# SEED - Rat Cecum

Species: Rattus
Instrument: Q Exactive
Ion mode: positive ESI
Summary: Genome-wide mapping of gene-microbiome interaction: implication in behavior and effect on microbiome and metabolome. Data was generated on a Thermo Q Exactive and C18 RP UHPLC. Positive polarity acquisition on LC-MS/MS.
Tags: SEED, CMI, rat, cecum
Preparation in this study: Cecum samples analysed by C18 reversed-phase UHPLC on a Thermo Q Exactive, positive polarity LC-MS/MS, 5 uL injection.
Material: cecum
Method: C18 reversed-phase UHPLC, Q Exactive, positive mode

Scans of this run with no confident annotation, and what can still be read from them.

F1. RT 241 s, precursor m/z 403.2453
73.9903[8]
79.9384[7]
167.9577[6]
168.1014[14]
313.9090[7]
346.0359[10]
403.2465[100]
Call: Tentative composition C22H36NaO5+. May be an in-source fragment.

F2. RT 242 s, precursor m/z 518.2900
58.9644[4]
139.1790[5]
274.1151[4]
283.0488[5] C10H14NNaO5S+•
454.2930[24] C26H41NNaO4+ (loss of CH4OS)
518.2886[100] C27H45NNaO5S+ precursor
Call: Tentative composition C27H45NNaO5S+.

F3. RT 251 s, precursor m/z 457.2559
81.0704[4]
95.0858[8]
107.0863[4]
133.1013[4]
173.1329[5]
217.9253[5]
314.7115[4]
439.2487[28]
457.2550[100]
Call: Composition C25H38NaO6+; not identified further. A better scan would help confirm this.

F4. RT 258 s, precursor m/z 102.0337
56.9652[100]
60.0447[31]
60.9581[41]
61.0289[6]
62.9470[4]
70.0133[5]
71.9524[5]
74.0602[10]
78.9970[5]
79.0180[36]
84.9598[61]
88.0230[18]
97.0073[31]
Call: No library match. Formula: undetermined.

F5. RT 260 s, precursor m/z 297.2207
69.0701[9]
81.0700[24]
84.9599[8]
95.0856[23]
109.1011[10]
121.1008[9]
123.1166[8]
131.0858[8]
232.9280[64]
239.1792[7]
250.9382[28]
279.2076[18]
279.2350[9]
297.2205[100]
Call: Composition C21H29O+; not identified further. A better scan would help confirm this.

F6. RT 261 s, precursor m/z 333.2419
81.0701[12] C6H9+
93.0699[10] C7H9+
107.0855[13] C8H11+
133.1007[10] C10H13+
135.1164[13] C10H15+
145.1009[10] C11H13+
147.1166[13] C11H15+
149.1326[18] C11H17+
161.1325[13] C12H17+
175.1477[10] C13H19+
279.2101[14] C21H27+ (loss of 3 H2O)
297.2206[20] C21H29O+ (loss of 2 H2O)
315.2320[19] C21H31O2+ (loss of H2O)
333.2421[100] C21H33O3+ precursor
Call: Tentatively Alfaxalone, CC(=O)C1CCC2C3CCC4CC(O)CCC4(C)C3C(=O)CC12C or a related isomer (C21H32O3, [M+H]+).
Candidates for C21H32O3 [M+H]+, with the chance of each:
Alfaxalone, CC(=O)C1CCC2C3CCC4CC(O)CCC4(C)C3C(=O)CC12C 45%
CC(=O)C1CCC2C3CCC4CC(O)CCC4(C)C3C3OC3C12C 7%
CC(=O)C1CCC2C3CCC4CC(O)CCC4(C)C34OC4CC12C 5%
CC1OC2C(=O)C3C(CCC4CC(O)CCC43C)C3CCC1C23C 5%
CC(=O)C1CCC2C3CCC4CCC(O)CC4(C)C3C(=O)CC12C 5%
something else 33%

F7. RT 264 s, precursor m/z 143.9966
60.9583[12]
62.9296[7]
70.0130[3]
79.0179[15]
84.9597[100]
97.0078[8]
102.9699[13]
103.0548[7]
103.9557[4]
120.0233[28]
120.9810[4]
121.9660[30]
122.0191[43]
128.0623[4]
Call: Reads as inorganic or metal-containing ion. A better scan would help confirm this.

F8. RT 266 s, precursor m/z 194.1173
58.0655[20] C3H8N+
71.9521[15]
107.0491[3] C7H7O+ (loss of C4H9NO)
111.9683[4]
112.9783[4]
129.9789[2]
130.9889[7]
135.0439[61] C8H7O2+ (loss of C3H9N)
136.0473[3]
194.1174[100] C11H16NO2+ precursor
Call: Ion C11H16NO2+, likely [M]+ of C11H16NO2; structure open.
Candidates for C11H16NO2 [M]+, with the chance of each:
(4-carboxyphenyl)methyl-trimethylazanium, C[N+](C)(C)Cc1ccc(C(=O)O)cc1 48%
(3-carboxyphenyl)methyl-trimethylazanium, C[N+](C)(C)Cc1cccc(C(=O)O)c1 3%
something else 49%

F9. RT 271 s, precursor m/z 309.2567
81.0700[5] C6H9+
95.0855[6] C7H11+
109.1011[5] C8H13+
135.1168[5] C10H15+
145.1011[6] C11H13+
147.1167[9] C11H15+
149.1324[5] C11H17+
159.1168[13] C12H15+
161.1325[11] C12H17+
185.1323[6] C14H17+
199.1480[11] C15H19+
201.1633[5] C15H21+
213.1637[10] C16H21+ (loss of C7H12)
309.2566[100] C23H33+ precursor
Call: Tentative composition C23H33+. Another ion of the same compound would help confirm this.

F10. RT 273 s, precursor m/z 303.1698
124.0755[7] C7H10NO+
148.0754[6] C9H10NO+
166.0863[18] C9H12NO2+
180.1015[10] C10H14NO2+
230.1408[3]
243.1490[100] C15H19N2O+ (loss of C2H4O2)
244.1529[9]
285.1587[3]
303.1694[92] C17H23N2O3+ precursor
Call: Tentatively CCC1=C(C)C(=O)NC1=Cc1[nH]c(C)c(CCC(=O)O)c1C or a related isomer (C17H22N2O3, [M+H]+). Likely class: Tetrapyrroles and derivatives.
Candidates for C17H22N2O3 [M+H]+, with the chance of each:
CCC1=C(C)C(=O)NC1=Cc1[nH]c(C)c(CCC(=O)O)c1C 29%
CCC1=C(CC)C(=Cc2[nH]cc(CCC(=O)O)c2C)NC1=O 5%
CCC1=C(C)C(=O)NC1=Cc1cc(C)c(CCCC(=O)O)[nH]1 4%
something else 62%

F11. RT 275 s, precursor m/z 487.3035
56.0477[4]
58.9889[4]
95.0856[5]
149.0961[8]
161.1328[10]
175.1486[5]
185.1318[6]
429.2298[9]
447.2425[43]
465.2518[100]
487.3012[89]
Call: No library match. Formula: undetermined. Small ions: 161.1328 C12H17+, 149.0961 C10H13O+.

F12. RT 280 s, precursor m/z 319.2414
81.0699[6] C6H9+
95.0854[5] C7H11+
109.1012[6] C8H13+
121.1008[5] C9H13+
159.1169[11] C12H15+
185.1324[5] C14H17+
195.1168[5] C15H15+
197.1324[6] C15H17+
209.1323[12] C16H17+
211.1479[9] C16H19+
223.1481[19] C17H19+ (loss of C7H12)
237.1638[7] C18H21+ (loss of C6H10)
263.1787[11] C20H23+ (loss of C4H8)
319.2417[100] C24H31+ precursor
Call: Tentative composition C24H31+.

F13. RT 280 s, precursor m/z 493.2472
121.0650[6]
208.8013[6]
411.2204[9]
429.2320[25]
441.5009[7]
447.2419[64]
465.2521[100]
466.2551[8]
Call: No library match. Tentative formulas, best first: C32H33N2O3+, score 0.48; C23H43O7P2+, score 0.29; C24H37N4O5S+, score 0.09. Mass differences fit CO to 465.2521, CH2O2 to 447.2419, CH2O2 + H2O to 429.2320. Small ions: 121.0650 C8H9O+.

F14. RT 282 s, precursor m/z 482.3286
75.0265[100] C3H7S+
81.0703[3]
92.0528[20] C3H10NS+
95.0856[2]
157.1029[2]
159.1160[2]
199.1491[2]
284.1266[3]
319.2404[3]
337.2525[3]
428.2975[3]
436.9521[2]
438.2639[6]
446.3065[6]
Call: Tentatively CSCCNC(=O)CCC(C)C1CCC2C3C(O)C(O)C4CC(O)CCC4(C)C3CCC12C or a related isomer (C27H47NO4S, [M+H]+).
Candidates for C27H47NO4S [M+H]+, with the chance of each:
CSCCNC(=O)CCC(C)C1CCC2C3C(O)C(O)C4CC(O)CCC4(C)C3CCC12C 41%
CSCCNC(=O)CCC(C)C1CCC2C3C(O)CC4CC(O)CCC4(C)C3CC(O)C12C 23%
something else 36%

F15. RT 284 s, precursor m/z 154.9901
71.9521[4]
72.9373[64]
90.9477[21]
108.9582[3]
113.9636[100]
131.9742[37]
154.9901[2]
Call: Reads as inorganic or metal-containing ion.

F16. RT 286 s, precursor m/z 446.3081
75.0265[100] C3H7S+
92.0527[26] C3H10NS+
97.9865[4]
133.1013[6] C10H13+
135.1158[4] C10H15+
159.1170[6] C12H15+
161.1320[7] C12H17+
173.1321[7] C13H17+
174.0943[4] C8H16NOS+
337.2531[11] C24H33O+
388.3720[4]
406.8931[4]
428.2982[13] C27H42NOS+ (loss of H2O)
446.3065[36] C27H44NO2S+ precursor
Call: Tentative composition C27H44NO2S+.
Candidates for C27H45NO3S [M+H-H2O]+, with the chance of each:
CSCCNC(=O)CCC(C)C1CCC2C3C(=O)CC4CC(O)CCC4(C)C3CCC12C (in silico) 14%
something else 86%

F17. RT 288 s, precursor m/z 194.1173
57.0704[4] C4H9+
58.0656[20] C3H8N+
71.9521[9]
95.0855[3]
109.1009[5] C8H13+ (loss of C3H3NO2)
111.9682[8]
112.9785[4]
129.9789[5]
130.9885[6]
135.0439[65] C8H7O2+ (loss of C3H9N)
135.1165[3] C10H15+ (loss of CHNO2)
136.0471[3]
149.1325[3]
194.1174[100] C11H16NO2+ precursor
Call: Ion C11H16NO2+, likely [M]+ of C11H16NO2; structure open.
Candidates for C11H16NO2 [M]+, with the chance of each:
(4-carboxyphenyl)methyl-trimethylazanium, C[N+](C)(C)Cc1ccc(C(=O)O)cc1 48%
(3-carboxyphenyl)methyl-trimethylazanium, C[N+](C)(C)Cc1cccc(C(=O)O)c1 3%
something else 49%

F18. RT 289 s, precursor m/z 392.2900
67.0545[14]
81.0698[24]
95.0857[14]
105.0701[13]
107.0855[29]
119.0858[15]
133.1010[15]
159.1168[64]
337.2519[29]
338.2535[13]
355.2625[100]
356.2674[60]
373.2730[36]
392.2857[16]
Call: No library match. Formula: undetermined. Small ions: 159.1168 C12H15+, 133.1010 C10H13+, 119.0858 C9H11+, 107.0855 C8H11+, 105.0701 C8H9+, 95.0857 C7H11+, 81.0698 C6H9+, 67.0545 C5H7+.

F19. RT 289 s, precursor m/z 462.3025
75.0265[100] C3H7S+
92.0527[26] C3H10NS+
209.1327[14] C16H17+
227.1437[12] C16H19O+
235.1477[8] C18H19+
253.1583[7] C18H21O+
317.2246[18]
335.2362[34] C24H31O+
353.2468[8] C24H33O2+
426.2805[13] C27H40NOS+ (loss of 2 H2O)
444.2913[18] C27H42NO2S+ (loss of H2O)
445.2027[4]
445.2932[3]
462.3039[20] C27H44NO3S+ precursor
Call: [M+H-H2O]+ of C27H45NO4S; best candidate, uncertain: CSCCNC(=O)CCC(C)C1CCC2C3C(=O)CC4CC(O)CCC4(C)C3CC(O)C12C.
Candidates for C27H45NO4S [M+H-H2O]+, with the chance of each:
CSCCNC(=O)CCC(C)C1CCC2C3C(=O)CC4CC(O)CCC4(C)C3CC(O)C12C 58%
something else 42%

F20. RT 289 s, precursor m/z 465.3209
75.0268[6]
77.0225[5] C2H5O3+
85.0652[12] C5H9O+
95.0859[7] C7H11+
113.0598[6] C6H9O2+
147.1171[5] C11H15+
241.1956[6] C18H25+
251.1790[39] C19H23+
269.1892[100]
270.1941[13]
287.1996[41] C19H27O2+
305.2103[43] C19H29O3+
447.3127[13]
465.3178[5] C27H45O6+ precursor
Call: Ion C27H45O6+, likely [M+H]+ of C27H44O6; structure open.
Candidates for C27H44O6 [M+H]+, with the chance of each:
atroviolacegenin, CC1C2C(CC3C4CC(O)C5CC(O)C(O)CC5(C)C4CCC32C)OC12CCC(CO)CO2 30%
something else 70%

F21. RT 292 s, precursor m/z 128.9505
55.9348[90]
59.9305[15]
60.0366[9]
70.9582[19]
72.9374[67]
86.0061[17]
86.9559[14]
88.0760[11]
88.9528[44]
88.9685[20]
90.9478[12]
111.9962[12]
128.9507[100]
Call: Reads as inorganic or metal-containing ion.

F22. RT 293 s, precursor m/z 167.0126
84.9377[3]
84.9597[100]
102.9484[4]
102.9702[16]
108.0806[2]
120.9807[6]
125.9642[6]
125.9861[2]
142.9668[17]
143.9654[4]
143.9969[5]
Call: Reads as inorganic or metal-containing ion.

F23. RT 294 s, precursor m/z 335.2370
93.0698[9] C7H9+
95.0855[11] C7H11+
107.0852[14] C8H11+
145.1007[8] C11H13+
147.1166[8] C11H15+
157.1010[10] C12H13+
159.1168[14] C12H15+
161.1319[10] C12H17+
211.1475[10] C16H19+
294.2429[13]
299.2354[10]
307.2407[8] C23H31+ (loss of CO)
317.2225[12]
335.2355[100] C24H31O+ precursor
Call: Tentative composition C24H31O+.
Candidates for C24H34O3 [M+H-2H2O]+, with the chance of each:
3beta-Hydroxychola-5,16,22-trien-24-oic Acid, CC(C=CC(=O)O)C1=CCC2C3CC=C4CC(O)CCC4(C)C3CCC12C 12%
C=C1C(=O)OCC1C1CC=C2C3CCC4CC(O)CCC4(C)C3CCC21C 3%
something else 85%

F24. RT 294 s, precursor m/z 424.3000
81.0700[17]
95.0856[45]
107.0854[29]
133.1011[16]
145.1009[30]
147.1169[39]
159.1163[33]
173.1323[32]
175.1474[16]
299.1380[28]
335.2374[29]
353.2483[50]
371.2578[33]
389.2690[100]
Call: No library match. Formula: undetermined. Small ions: 173.1323 C13H17+, 159.1163 C12H15+, 147.1169 C11H15+, 145.1009 C11H13+, 133.1011 C10H13+, 107.0854 C8H11+, 95.0856 C7H11+, 81.0700 C6H9+.

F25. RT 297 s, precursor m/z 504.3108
56.0768[6]
71.0400[7]
86.0966[47] C5H12N+
113.0863[6]
132.1019[62] C6H14NO2+
184.9280[8]
440.3104[11]
501.7097[7]
504.3100[100] C27H47NNaO4S+ precursor
Call: Composition C27H47NNaO4S+; not identified further. A better scan would help confirm this.

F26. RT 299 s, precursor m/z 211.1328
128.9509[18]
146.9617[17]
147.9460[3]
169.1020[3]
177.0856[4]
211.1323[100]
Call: Tentative composition C12H19O3+. A better scan would help confirm this.

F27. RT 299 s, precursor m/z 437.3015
71.0857[9] C5H11+
84.0808[9] C5H10N+
97.1012[10] C7H13+
109.1009[8] C8H13+
125.0960[20] C8H13O+
159.1164[11] C12H15+
204.1744[100] C14H22N+
258.1853[11] C17H24NO+
267.2066[77] C15H27N2O2+
276.1955[92] C17H26NO2+
321.2169[11] C18H29N2O3+
339.2285[51] C18H31N2O4+ (loss of C6H10O)
374.2701[8] C23H36NO3+ (loss of CH5NO2)
437.3021[73] C24H41N2O5+ precursor
Call: Tentative composition C24H41N2O5+.

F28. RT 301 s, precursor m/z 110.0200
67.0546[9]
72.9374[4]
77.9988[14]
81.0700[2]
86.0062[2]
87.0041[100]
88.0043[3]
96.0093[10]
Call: Probably not a sample metabolite as such: magnesium adduct ion, MgC2H4N3O+. A better scan would help confirm this.

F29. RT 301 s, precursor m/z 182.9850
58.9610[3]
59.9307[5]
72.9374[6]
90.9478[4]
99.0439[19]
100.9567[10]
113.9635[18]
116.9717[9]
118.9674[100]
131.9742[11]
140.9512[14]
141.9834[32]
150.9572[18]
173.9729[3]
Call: Reads as inorganic or metal-containing ion.
